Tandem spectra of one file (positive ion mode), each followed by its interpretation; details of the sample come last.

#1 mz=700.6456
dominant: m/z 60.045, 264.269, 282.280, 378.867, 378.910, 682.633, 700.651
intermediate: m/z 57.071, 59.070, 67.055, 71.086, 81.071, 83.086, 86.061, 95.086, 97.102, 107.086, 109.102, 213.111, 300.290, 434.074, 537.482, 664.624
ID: Ion formula C42H86NO6+; adduct and structure open. Class: Sphingolipids. Estimated probability 0.97. Eluted at 8.5 min.
Assigned peaks: 700.651 C42H86NO6+ (precursor); 664.624 C42H82NO4+ (loss of 2 H2O); 300.290 C18H38NO2+; 282.280 C18H36NO+; 264.269 C18H34N+; 109.102 C8H13+; 107.086 C8H11+; 97.102 C7H13+; 95.086 C7H11+; 86.061 C4H8NO+; 83.086 C6H11+; 81.071 C6H9+; 71.086 C5H11+; 67.055 C5H7+; 60.045 C2H6NO+; 57.071 C4H9+

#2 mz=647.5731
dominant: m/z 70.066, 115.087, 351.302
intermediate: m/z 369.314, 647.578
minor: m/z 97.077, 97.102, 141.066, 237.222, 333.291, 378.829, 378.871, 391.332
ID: Ion formula probably C40H75N2O4+. Estimated probability 0.51. Eluted at 7.5 min.
Assigned peaks: 647.578 C40H75N2O4+ (precursor); 391.332 C24H43N2O2+; 369.314 C21H41N2O3+; 351.302 C21H39N2O2+; 333.291 C21H37N2O+; 141.066 C6H9N2O2+; 115.087 C5H11N2O+; 70.066 C4H8N+

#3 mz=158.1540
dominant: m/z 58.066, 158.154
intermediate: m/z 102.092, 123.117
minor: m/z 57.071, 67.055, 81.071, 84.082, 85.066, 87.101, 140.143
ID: Likely 2,2,6,6-Tetramethyl-4-piperidinol, CC1(C)CC(O)CC(C)(C)N1 (C9H19NO, [M+H]+). Estimated probability 0.77. Eluted at 8.1 min.
Chance of each structure for C9H19NO [M+H]+: 2,2,6,6-Tetramethyl-4-piperidinol, CC1(C)CC(O)CC(C)(C)N1, p=77%; not listed, p=23%
Assigned peaks: 158.154 C9H20NO+ (precursor); 123.117 C9H15+ (loss of H2O + NH3); 102.092 C5H12NO+ (loss of C4H8); 85.066 C5H9O+ (loss of C4H11N); 81.071 C6H9+ (loss of C3H11NO); 58.066 C3H8N+ (loss of C6H12O); 57.071 C4H9+ (loss of C5H11NO)

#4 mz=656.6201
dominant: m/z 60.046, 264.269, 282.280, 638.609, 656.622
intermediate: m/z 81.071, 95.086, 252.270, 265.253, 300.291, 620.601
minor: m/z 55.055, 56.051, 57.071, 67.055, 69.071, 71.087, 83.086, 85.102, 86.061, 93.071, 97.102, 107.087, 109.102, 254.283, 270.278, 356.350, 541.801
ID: A weak lead: Cer 40:0;O4, C40H81NO5, [M+H]+. Estimated probability 0.56. Eluted at 8.3 min.
Assigned peaks: 656.622 C40H82NO5+ (precursor); 638.609 C40H80NO4+ (loss of H2O); 620.601 C40H78NO3+ (loss of 2 H2O); 300.291 C18H38NO2+; 282.280 C18H36NO+; 265.253 C18H33O+; 264.269 C18H34N+; 252.270 C17H34N+; 109.102 C8H13+; 95.086 C7H11+; 86.061 C4H8NO+; 83.086 C6H11+; 81.071 C6H9+; 67.055 C5H7+; 60.046 C2H6NO+; 57.071 C4H9+

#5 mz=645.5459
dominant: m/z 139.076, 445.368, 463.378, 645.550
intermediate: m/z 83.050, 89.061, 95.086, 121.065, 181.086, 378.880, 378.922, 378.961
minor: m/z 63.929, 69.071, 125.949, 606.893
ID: Ion formula probably C41H73O5+. Estimated probability 0.69. Eluted at 8.3 min.
Assigned peaks: 645.550 C41H73O5+ (precursor); 445.368 C29H49O3+; 181.086 C10H13O3+; 139.076 C8H11O2+; 121.065 C8H9O+; 95.086 C7H11+; 83.050 C5H7O+; 69.071 C5H9+

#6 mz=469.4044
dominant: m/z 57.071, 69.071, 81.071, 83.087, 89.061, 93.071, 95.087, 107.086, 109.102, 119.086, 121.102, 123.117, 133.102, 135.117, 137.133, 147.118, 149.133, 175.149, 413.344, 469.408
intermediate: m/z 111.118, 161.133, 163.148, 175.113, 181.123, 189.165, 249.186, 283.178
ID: C32H53O2+; most likely C32H52O2 as [M+H]+. No structure assigned. Estimated probability 0.72. Eluted at 7.6 min.
Assigned peaks: 469.408 C32H53O2+ (precursor); 413.344 C28H45O2+ (loss of C4H8); 249.186 C16H25O2+; 189.165 C14H21+; 181.123 C11H17O2+; 175.149 C13H19+; 175.113 C12H15O+; 163.148 C12H19+; 161.133 C12H17+; 149.133 C11H17+; 147.118 C11H15+; 137.133 C10H17+; 135.117 C10H15+; 133.102 C10H13+; 123.117 C9H15+; 121.102 C9H13+; 119.086 C9H11+; 111.118 C8H15+; 109.102 C8H13+; 107.086 C8H11+; 95.087 C7H11+; 93.071 C7H9+; 83.087 C6H11+; 81.071 C6H9+; 69.071 C5H9+; 57.071 C4H9+

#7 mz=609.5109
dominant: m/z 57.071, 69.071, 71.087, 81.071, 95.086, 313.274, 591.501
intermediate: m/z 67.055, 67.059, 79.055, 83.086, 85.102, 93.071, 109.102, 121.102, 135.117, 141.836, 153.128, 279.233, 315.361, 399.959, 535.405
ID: C37H69O6+; most likely C37H68O6 as [M+H]+. No structure assigned. Class: Glycerolipids. Estimated probability 0.90. Eluted at 7.9 min.
Assigned peaks: 591.501 C37H67O5+ (loss of H2O); 313.274 C19H37O3+; 279.233 C18H31O2+; 153.128 C10H17O+; 135.117 C10H15+; 121.102 C9H13+; 109.102 C8H13+; 95.086 C7H11+; 93.071 C7H9+; 85.102 C6H13+; 83.086 C6H11+; 81.071 C6H9+; 79.055 C6H7+; 71.087 C5H11+; 69.071 C5H9+; 57.071 C4H9+

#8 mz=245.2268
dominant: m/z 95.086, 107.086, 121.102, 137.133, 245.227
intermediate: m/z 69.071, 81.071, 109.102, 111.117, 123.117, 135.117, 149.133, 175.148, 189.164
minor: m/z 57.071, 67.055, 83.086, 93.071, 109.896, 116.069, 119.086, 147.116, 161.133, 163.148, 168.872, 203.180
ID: Ion formula probably C18H29+. Estimated probability 0.78. Eluted at 7.4 min.
Assigned peaks: 245.227 C18H29+ (precursor); 203.180 C15H23+ (loss of C3H6); 189.164 C14H21+ (loss of C4H8); 175.148 C13H19+ (loss of C5H10); 161.133 C12H17+ (loss of C6H12); 149.133 C11H17+ (loss of C7H12); 137.133 C10H17+ (loss of C8H12); 135.117 C10H15+ (loss of C8H14); 123.117 C9H15+ (loss of C9H14); 121.102 C9H13+ (loss of C9H16); 119.086 C9H11+ (loss of C9H18); 111.117 C8H15+ (loss of C10H14); 109.102 C8H13+ (loss of C10H16); 107.086 C8H11+ (loss of C10H18); 95.086 C7H11+ (loss of C11H18); 93.071 C7H9+ (loss of C11H20); 83.086 C6H11+ (loss of C12H18); 81.071 C6H9+ (loss of C12H20); 69.071 C5H9+ (loss of C13H20); 67.055 C5H7+ (loss of C13H22)

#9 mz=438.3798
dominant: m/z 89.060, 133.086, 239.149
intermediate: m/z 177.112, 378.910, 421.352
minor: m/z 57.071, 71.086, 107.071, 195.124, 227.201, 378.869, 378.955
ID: C23H52NO6+; most likely C23H48O6 as [M+NH4]+. No structure assigned. Class: Organooxygen compounds. Estimated probability 0.89. Eluted at 8.4 min.
Chance of each structure for C23H48O6 [M+NH4]+: 2-[2-[2-[2-(2-tridecoxyethoxy)ethoxy]ethoxy]ethoxy]ethanol, CCCCCCCCCCCCCOCCOCCOCCOCCOCCO, p=13%; CCCCCCCCCCCC(C)OCCOCCOCCOCCOCCO (in silico), p=8%; CCCCCCCC(CCCCC)OCCOCCOCCOCCOCCO, p=3%; not listed, p=76%
Assigned peaks: 239.149 C10H23O6+ (loss of C13H29N)

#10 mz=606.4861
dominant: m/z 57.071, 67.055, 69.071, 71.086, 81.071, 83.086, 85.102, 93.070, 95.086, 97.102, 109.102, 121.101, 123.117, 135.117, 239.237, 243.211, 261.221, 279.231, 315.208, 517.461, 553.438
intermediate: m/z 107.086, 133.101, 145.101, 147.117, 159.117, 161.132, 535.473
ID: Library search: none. No confident formula. By mass alone: 159.117 C12H15+, 147.117 C11H15+, 135.117 C10H15+, 133.101 C10H13+, 123.117 C9H15+, 121.101 C9H13+, 109.102 C8H13+, 107.086 C8H11+, 97.102 C7H13+, 95.086 C7H11+, 93.070 C7H9+, 85.102 C6H13+, 83.086 C6H11+, 81.071 C6H9+, 71.086 C5H11+, 69.071 C5H9+, 67.055 C5H7+. Eluted at 7.6 min.

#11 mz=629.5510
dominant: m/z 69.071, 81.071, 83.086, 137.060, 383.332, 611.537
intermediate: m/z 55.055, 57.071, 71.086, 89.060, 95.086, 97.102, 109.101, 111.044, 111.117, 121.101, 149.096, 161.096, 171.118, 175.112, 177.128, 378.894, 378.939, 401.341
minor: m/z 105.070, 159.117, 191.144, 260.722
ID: Ion formula probably C41H73O4+. Estimated probability 0.53. Eluted at 8.1 min.
Assigned peaks: 383.332 C27H43O+; 191.144 C13H19O+; 177.128 C12H17O+; 175.112 C12H15O+; 171.118 C13H15+; 161.096 C11H13O+; 159.117 C12H15+; 149.096 C10H13O+; 137.060 C8H9O2+; 121.101 C9H13+; 111.117 C8H15+; 111.044 C6H7O2+; 109.101 C8H13+; 105.070 C8H9+; 97.102 C7H13+; 95.086 C7H11+; 83.086 C6H11+; 81.071 C6H9+; 71.086 C5H11+; 69.071 C5H9+; 57.071 C4H9+; 55.055 C4H7+

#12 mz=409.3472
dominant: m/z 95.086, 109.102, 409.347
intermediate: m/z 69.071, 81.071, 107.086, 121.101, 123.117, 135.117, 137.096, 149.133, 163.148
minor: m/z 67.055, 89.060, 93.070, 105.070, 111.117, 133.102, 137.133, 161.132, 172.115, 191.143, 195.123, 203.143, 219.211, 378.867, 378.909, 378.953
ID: Tentatively CCC(C=CC(C)C1CCC2C3CCC4=CC(=O)C=CC4(C)C3CCC12C)C(C)C (C29H44O, [M+H]+). Class: Steroids and steroid derivatives. A better scan would help confirm this. Estimated probability 0.53. Eluted at 7.5 min.
Chance of each structure for C29H44O [M+H]+: CCC(C=CC(C)C1CCC2C3CCC4=CC(=O)C=CC4(C)C3CCC12C)C(C)C, p=53%; CCC(C=CC(C)C1CCC2C3CC(=O)C4=CC=CCC4(C)C3CCC12C)C(C)C, p=5%; CCC(C=CC(C)C1CCC2C3CCC4=CC=CC(=O)C4(C)C3CCC12C)C(C)C, p=4%; not listed, p=38%
Assigned peaks: 409.347 C29H45O+ (precursor); 219.211 C16H27+ (loss of C13H18O); 203.143 C14H19O+; 191.143 C13H19O+; 163.148 C12H19+; 149.133 C11H17+; 137.133 C10H17+; 137.096 C9H13O+; 135.117 C10H15+; 133.102 C10H13+; 123.117 C9H15+; 121.101 C9H13+; 111.117 C8H15+; 109.102 C8H13+; 107.086 C8H11+; 105.070 C8H9+; 95.086 C7H11+; 93.070 C7H9+; 81.071 C6H9+; 69.071 C5H9+; 67.055 C5H7+

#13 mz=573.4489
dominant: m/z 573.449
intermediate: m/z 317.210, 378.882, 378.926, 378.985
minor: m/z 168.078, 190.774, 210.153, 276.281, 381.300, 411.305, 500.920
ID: Ion formula probably C34H62NaO5+. This ion alone may not settle the call. Eluted at 7.7 min.

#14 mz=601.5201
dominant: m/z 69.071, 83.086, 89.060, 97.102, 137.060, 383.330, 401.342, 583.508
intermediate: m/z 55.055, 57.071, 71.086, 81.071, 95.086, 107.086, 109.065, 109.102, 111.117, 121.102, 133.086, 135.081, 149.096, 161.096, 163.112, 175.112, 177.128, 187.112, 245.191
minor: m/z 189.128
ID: Ion formula probably C39H69O4+. Estimated probability 0.72. Eluted at 7.7 min.
Assigned peaks: 583.508 C39H67O3+ (loss of H2O); 401.342 C27H45O2+; 245.191 C17H25O+; 189.128 C13H17O+; 187.112 C13H15O+; 177.128 C12H17O+; 175.112 C12H15O+; 163.112 C11H15O+; 161.096 C11H13O+; 149.096 C10H13O+; 137.060 C8H9O2+; 135.081 C9H11O+; 121.102 C9H13+; 111.117 C8H15+; 109.102 C8H13+; 109.065 C7H9O+; 107.086 C8H11+; 97.102 C7H13+; 95.086 C7H11+; 83.086 C6H11+; 81.071 C6H9+; 71.086 C5H11+; 69.071 C5H9+; 57.071 C4H9+; 55.055 C4H7+

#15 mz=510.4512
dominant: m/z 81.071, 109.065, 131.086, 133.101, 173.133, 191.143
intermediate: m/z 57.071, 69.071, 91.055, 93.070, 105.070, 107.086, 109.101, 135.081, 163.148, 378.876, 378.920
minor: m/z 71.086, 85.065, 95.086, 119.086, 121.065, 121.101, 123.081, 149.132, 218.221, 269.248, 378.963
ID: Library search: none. Formula candidates: C31H60NO4+ 0.88. If C31H60NO4+: fragment formulas: 191.143 C13H19O+, 173.133 C13H17+, 163.148 C12H19+, 149.132 C11H17+, 135.081 C9H11O+, 133.101 C10H13+, 131.086 C10H11+, 121.101 C9H13+, 121.065 C8H9O+, 109.101 C8H13+, 109.065 C7H9O+, 107.086 C8H11+, 105.070 C8H9+, 95.086 C7H11+, 93.070 C7H9+, 91.055 C7H7+, 85.065 C5H9O+, 81.071 C6H9+, 69.071 C5H9+, 57.071 C4H9+. Eluted at 7.4 min.

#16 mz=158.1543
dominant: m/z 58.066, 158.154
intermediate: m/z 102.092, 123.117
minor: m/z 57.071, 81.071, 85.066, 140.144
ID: Likely 2,2,6,6-Tetramethyl-4-piperidinol, CC1(C)CC(O)CC(C)(C)N1 (C9H19NO, [M+H]+). Estimated probability 0.77. Eluted at 7.5 min.
Chance of each structure for C9H19NO [M+H]+: 2,2,6,6-Tetramethyl-4-piperidinol, CC1(C)CC(O)CC(C)(C)N1, p=77%; not listed, p=23%
Assigned peaks: 158.154 C9H20NO+ (precursor); 123.117 C9H15+ (loss of H2O + NH3); 102.092 C5H12NO+ (loss of C4H8); 85.066 C5H9O+ (loss of C4H11N); 81.071 C6H9+ (loss of C3H11NO); 58.066 C3H8N+ (loss of C6H12O); 57.071 C4H9+ (loss of C5H11NO)

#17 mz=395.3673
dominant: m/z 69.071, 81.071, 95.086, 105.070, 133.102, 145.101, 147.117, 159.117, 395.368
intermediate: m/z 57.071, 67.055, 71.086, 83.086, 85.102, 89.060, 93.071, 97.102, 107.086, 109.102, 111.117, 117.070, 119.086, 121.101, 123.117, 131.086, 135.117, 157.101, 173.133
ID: C29H47+; most likely C29H50O2 as [M+H-2H2O]+. No structure assigned. Class: Steroids and steroid derivatives. Estimated probability 0.86. Eluted at 8.1 min.
Assigned peaks: 395.368 C29H47+ (precursor); 173.133 C13H17+; 159.117 C12H15+; 157.101 C12H13+; 147.117 C11H15+; 145.101 C11H13+; 135.117 C10H15+; 133.102 C10H13+; 131.086 C10H11+; 123.117 C9H15+; 121.101 C9H13+; 119.086 C9H11+; 117.070 C9H9+; 111.117 C8H15+; 109.102 C8H13+; 107.086 C8H11+; 105.070 C8H9+; 97.102 C7H13+; 95.086 C7H11+; 93.071 C7H9+; 85.102 C6H13+; 83.086 C6H11+; 81.071 C6H9+; 71.086 C5H11+; 69.071 C5H9+; 67.055 C5H7+; 57.071 C4H9+

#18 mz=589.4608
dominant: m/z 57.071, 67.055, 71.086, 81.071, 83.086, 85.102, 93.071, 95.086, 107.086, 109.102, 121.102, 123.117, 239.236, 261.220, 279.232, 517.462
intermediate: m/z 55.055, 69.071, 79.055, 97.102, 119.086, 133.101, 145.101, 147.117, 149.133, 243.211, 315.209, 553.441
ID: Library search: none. No confident formula. By mass alone: 149.133 C11H17+, 133.101 C10H13+, 123.117 C9H15+, 121.102 C9H13+, 119.086 C9H11+, 109.102 C8H13+, 107.086 C8H11+, 97.102 C7H13+, 95.086 C7H11+, 93.071 C7H9+, 85.102 C6H13+, 83.086 C6H11+, 81.071 C6H9+, 79.055 C6H7+, 71.086 C5H11+, 69.071 C5H9+, 67.055 C5H7+. Eluted at 7.6 min.

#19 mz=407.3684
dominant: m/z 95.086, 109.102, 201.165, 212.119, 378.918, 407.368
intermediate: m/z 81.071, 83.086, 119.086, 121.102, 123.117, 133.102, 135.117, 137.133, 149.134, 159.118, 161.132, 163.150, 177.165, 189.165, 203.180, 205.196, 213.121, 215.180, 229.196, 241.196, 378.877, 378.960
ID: Ion formula C30H47+; adduct and structure open. A better scan would help confirm this. Estimated probability 0.93. Eluted at 7.9 min.
Chance of each structure: Betulin, C=C(C)C1CCC2(CO)CCC3(C)C(CCC4C5(C)CCC(O)C(C)(C)C5CCC43C)C12 as [M+H-2H2O]+, p=5%; 13(18)-Oleanen-3-one, CC1(C)CCC2(C)CCC3(C)C(=C2C1)CCC1C2(C)CCC(=O)C(C)(C)C2CCC13C as [M+H-H2O]+, p=3%; 16alpha-hydroxy-beta-amyrin, CC1(C)CCC2(C)C(O)CC3(C)C(=CCC4C5(C)CCC(O)C(C)(C)C5CCC43C)C2C1 as [M+H-2H2O]+, p=3%; not listed, p=89%
Assigned peaks: 407.368 C30H47+ (precursor); 241.196 C18H25+ (loss of C12H22); 229.196 C17H25+ (loss of C13H22); 215.180 C16H23+ (loss of C14H24); 205.196 C15H25+; 203.180 C15H23+; 201.165 C15H21+; 189.165 C14H21+; 177.165 C13H21+; 161.132 C12H17+; 159.118 C12H15+; 149.134 C11H17+; 137.133 C10H17+; 135.117 C10H15+; 133.102 C10H13+; 123.117 C9H15+; 121.102 C9H13+; 119.086 C9H11+; 109.102 C8H13+; 95.086 C7H11+; 83.086 C6H11+; 81.071 C6H9+

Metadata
Source: Euonymus indicus
Acquired on: Q Exactive
Run details: material: leaves; extract: ethyl acetate (100%); method: Q Exactive, reverse phase C18, ESI positive
Dataset: sdiv ecometabolomics toydataset
Tags: ecometabolomics
Repository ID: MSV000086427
